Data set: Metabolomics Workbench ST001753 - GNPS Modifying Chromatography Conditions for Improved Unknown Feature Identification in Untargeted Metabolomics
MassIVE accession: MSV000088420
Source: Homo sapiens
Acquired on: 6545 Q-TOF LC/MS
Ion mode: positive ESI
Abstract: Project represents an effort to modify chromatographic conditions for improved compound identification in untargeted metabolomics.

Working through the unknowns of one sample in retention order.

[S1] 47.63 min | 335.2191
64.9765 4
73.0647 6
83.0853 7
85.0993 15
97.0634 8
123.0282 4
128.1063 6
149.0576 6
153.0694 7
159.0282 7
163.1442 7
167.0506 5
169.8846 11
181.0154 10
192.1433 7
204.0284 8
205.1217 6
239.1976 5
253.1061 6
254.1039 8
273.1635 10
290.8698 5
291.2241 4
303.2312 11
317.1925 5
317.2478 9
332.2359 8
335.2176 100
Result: By mass alone: 83.0853 C6H11+, 73.0647 C4H9O+. Formula: undetermined. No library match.

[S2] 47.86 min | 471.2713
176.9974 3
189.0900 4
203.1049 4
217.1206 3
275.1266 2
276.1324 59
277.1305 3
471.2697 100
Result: Tentative composition C26H40NaO6+. Confidence 0.66.
Annotated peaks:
- 189.0900: C12H13O2+
- 203.1049: C11H16NaO2+
- 275.1266: C16H19O4+
- 276.1324: C14H21NaO4+•
- 471.2697: precursor

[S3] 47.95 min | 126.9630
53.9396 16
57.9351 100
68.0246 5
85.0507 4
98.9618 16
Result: Likely inorganic or metal-containing ion. Confidence 0.80.

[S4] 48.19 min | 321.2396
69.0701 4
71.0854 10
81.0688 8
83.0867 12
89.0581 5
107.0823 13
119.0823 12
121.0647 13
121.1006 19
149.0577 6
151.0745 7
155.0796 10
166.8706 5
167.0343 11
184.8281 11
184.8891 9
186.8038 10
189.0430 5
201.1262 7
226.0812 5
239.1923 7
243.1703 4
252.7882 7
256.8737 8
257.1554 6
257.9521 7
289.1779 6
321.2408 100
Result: Tentative composition C18H34NaO3+.

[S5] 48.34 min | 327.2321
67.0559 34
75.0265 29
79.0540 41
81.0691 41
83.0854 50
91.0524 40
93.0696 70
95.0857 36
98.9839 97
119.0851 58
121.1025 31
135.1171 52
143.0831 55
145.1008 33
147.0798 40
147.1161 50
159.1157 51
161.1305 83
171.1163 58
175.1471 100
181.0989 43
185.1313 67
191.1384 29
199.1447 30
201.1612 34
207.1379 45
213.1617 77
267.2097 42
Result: Precursor loses C2H4O2 to 267.2097. By mass alone: 171.1163 C13H15+, 159.1157 C12H15+, 147.1161 C11H15+, 145.1008 C11H13+, 135.1171 C10H15+, 119.0851 C9H11+, 95.0857 C7H11+, 93.0696 C7H9+, 83.0854 C6H11+, 81.0691 C6H9+, 79.0540 C6H7+. Formula: undetermined. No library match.

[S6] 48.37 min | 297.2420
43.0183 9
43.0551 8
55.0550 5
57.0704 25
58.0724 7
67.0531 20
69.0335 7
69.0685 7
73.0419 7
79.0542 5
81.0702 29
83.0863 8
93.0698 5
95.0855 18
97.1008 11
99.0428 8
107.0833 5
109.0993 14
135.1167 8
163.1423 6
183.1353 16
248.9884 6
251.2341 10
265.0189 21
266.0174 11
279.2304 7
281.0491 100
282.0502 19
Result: The ion is C18H33O3+. Some main peaks are unassigned, so the spectrum may be mixed.

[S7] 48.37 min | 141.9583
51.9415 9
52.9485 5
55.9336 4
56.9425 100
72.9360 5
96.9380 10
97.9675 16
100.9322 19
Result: Likely inorganic or metal-containing ion. Confidence 0.80.

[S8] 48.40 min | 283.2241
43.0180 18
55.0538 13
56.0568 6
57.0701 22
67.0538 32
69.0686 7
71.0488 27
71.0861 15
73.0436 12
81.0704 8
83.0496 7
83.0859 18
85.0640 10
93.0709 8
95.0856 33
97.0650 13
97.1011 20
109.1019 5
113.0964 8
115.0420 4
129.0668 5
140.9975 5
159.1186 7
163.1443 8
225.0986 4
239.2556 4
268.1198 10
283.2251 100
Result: Tentatively 2-(2-undecoxyethoxy)ethanol, CCCCCCCCCCCOCCOCCO or a related isomer (C15H32O3, [M+Na]+). This ion alone may not settle the call. Confidence 0.69.
Annotated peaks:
- 43.0180: C2H3O+
- 55.0538: C4H7+
- 57.0701: C4H9+
- 67.0538: C5H7+
- 71.0488: C4H7O+
- 71.0861: C5H11+
- 81.0704: C6H9+
- 83.0496: C5H7O+
- 83.0859: C6H11+
- 85.0640: C5H9O+
- 95.0856: C7H11+
- 97.0650: C6H9O+
- 97.1011: C7H13+
- 109.1019: C8H13+
- 113.0964: C7H13O+
- 283.2251: precursor
